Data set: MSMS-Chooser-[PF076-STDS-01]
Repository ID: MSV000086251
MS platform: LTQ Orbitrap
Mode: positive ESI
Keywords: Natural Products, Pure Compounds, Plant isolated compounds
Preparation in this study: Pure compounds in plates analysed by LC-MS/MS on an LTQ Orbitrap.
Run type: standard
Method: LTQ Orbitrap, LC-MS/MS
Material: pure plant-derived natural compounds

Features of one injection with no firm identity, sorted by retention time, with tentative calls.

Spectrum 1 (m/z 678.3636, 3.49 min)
107.049 (90, C7H7O+), 135.080 (999, C9H11O+), 173.096 (67, C12H13O+), 209.117 (545, C12H17O3+), 325.179 (88, C21H25O3+), 493.258 (535, C30H37O6+)
-> Tentatively CC(C)(c1ccc(OCC(O)CO)cc1)c1ccc(OCC(O)COc2ccc(C(C)(C)c3ccc(OCC(O)CO)cc3)cc2)cc1 (C39H48O9, [M+NH4]+).
Chance of each structure for C39H48O9 [M+NH4]+: CC(C)(c1ccc(OCC(O)CO)cc1)c1ccc(OCC(O)COc2ccc(C(C)(C)c3ccc(OCC(O)CO)cc3)cc2)cc1 (56%) | COC(O)COc1ccc(C(C)(C)c2ccc(OCC(O)COc3ccc(C(C)(C)c4ccc(OCC(O)OC)cc4)cc3)cc2)cc1 (9%) | something else (35%)

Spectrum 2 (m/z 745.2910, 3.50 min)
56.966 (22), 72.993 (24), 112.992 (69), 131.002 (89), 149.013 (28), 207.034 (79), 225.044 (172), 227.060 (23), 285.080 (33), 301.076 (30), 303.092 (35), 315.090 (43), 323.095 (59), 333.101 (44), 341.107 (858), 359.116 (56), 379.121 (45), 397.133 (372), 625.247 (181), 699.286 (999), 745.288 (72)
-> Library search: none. Formula candidates: C38H51O11P2+ (score 0.09, explains 98%). Mass differences fit CH2O2 to 699.286.

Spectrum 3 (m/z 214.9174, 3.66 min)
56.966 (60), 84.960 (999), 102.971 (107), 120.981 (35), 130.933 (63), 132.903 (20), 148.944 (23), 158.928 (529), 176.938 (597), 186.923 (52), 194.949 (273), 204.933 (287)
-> Reads as inorganic or metal-containing ion.
